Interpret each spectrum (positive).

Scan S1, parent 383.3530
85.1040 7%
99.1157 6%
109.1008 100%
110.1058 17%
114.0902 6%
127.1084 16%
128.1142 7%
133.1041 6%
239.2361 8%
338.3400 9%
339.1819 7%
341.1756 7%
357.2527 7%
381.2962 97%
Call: Ion formula C24H47O3+; adduct and structure open. A better scan would help confirm this. RT = 7.7 min

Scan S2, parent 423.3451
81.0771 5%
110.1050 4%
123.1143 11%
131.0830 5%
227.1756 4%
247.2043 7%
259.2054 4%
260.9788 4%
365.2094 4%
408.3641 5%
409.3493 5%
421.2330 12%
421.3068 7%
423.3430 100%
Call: Tentative composition C24H48NaO4+. Another ion of the same compound would help confirm this. RT = 7.7 min

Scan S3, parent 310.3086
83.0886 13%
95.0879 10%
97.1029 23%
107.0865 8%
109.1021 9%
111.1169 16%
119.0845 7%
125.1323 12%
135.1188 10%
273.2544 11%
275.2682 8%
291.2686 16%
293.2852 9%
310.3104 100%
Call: Ion formula C20H40NO+; adduct and structure open. A better scan would help confirm this. RT = 7.7 min

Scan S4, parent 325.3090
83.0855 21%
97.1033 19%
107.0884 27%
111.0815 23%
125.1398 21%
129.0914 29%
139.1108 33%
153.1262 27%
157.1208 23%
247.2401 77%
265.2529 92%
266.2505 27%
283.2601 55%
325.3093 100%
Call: Tentative composition C21H41O2+. Class: Fatty Acyls. Estimated probability 0.78. RT = 7.7 min.
Annotated peaks: 325.3093 precursor; 265.2529 C18H33O+; 247.2401 C18H31+; 157.1208 C9H17O2+; 153.1262 C10H17O+; 139.1108 C9H15O+; 129.0914 C7H13O2+; 111.0815 C7H11O+; 83.0855 C6H11+

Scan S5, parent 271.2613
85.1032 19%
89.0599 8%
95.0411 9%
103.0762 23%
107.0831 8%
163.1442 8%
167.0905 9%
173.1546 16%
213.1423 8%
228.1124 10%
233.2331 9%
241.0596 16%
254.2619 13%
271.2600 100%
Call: Fragments with one fitting formula: 89.0599 C4H9O2+. RT = 7.8 min

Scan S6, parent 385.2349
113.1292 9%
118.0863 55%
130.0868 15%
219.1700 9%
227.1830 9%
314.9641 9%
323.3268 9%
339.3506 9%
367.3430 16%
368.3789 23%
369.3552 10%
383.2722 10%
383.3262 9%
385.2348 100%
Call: Fragments with one fitting formula: 130.0868 C6H12NO2+, 118.0863 C5H12NO2+. RT = 7.8 min

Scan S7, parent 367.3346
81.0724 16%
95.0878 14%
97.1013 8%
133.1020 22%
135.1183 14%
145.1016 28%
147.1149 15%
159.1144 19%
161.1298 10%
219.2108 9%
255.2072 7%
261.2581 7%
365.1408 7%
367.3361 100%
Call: Fragments with one fitting formula: 145.1016 C11H13+, 133.1020 C10H13+, 97.1013 C7H13+. RT = 7.8 min

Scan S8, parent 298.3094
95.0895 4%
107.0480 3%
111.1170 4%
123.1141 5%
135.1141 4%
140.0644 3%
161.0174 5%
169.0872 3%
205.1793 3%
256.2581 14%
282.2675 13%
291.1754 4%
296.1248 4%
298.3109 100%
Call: Tentative composition C19H40NO+. RT = 7.8 min

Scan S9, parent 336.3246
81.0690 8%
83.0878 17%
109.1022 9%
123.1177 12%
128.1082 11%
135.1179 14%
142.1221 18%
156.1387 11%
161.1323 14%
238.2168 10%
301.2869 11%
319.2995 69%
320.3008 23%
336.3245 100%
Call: Tentative composition C22H42NO+. Estimated probability 0.79. RT = 7.8 min.
Annotated peaks: 336.3245 precursor; 319.2995 C22H39O+; 301.2869 C22H37+; 238.2168 C15H28NO+; 161.1323 C12H17+; 156.1387 C9H18NO+; 142.1221 C8H16NO+; 135.1179 C10H15+; 123.1177 C9H15+; 109.1022 C8H13+; 81.0690 C6H9+

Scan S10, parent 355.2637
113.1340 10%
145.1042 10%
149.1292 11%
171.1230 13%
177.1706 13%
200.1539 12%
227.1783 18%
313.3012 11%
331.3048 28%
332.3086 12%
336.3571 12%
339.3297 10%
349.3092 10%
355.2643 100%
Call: Ion formula C24H35O2+; adduct and structure open. A better scan would help confirm this. Some main peaks are unassigned, so the spectrum may be mixed. RT = 7.9 min

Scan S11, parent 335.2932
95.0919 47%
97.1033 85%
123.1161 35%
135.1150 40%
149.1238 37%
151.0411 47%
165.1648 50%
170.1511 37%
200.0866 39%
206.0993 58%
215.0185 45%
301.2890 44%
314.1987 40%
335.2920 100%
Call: Tentative composition C22H39O2+. A better scan would help confirm this. Some main peaks are unassigned, so the spectrum may be mixed. RT = 7.9 min

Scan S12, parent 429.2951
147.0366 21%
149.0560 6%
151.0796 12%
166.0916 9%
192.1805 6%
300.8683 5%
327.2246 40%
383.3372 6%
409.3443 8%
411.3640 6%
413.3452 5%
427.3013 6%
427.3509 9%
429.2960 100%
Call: Tentative composition C27H41O4+. A better scan would help confirm this. RT = 7.9 min

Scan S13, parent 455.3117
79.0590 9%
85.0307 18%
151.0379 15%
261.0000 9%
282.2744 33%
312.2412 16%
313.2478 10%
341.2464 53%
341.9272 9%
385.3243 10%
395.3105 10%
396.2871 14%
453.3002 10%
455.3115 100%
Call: Tentative composition C27H44NaO4+. Another ion of the same compound would help confirm this. RT = 7.9 min

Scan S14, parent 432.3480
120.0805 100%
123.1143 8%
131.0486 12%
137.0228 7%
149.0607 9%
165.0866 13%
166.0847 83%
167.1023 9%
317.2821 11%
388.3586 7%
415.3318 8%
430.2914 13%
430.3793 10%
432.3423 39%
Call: Tentative composition C27H46NO3+. Estimated probability 0.85. RT = 7.9 min.
Annotated peaks: 432.3423 precursor; 388.3586 C26H46NO+; 317.2821 C22H37O+; 166.0847 C9H12NO2+; 149.0607 C9H9O2+; 137.0228 C7H5O3+; 131.0486 C9H7O+; 120.0805 C8H10N+

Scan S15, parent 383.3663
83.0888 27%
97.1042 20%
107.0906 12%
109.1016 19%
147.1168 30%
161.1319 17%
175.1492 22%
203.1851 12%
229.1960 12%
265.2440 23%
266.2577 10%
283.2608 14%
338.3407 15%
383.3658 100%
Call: Tentative composition C28H47+. RT = 7.9 min

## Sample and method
Sample origin: Homo sapiens
Mass spectrometer: impact
Preparation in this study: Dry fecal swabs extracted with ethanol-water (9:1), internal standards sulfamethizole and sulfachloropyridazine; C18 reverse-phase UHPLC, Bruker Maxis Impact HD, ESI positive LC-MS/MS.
Material: feces
Clinical group: healthy
Extract: ethanol-water (9:1)
Time: day 12
Method: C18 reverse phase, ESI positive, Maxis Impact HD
Dataset: Malawi Legume Study
Tags: Stool, metabolomics
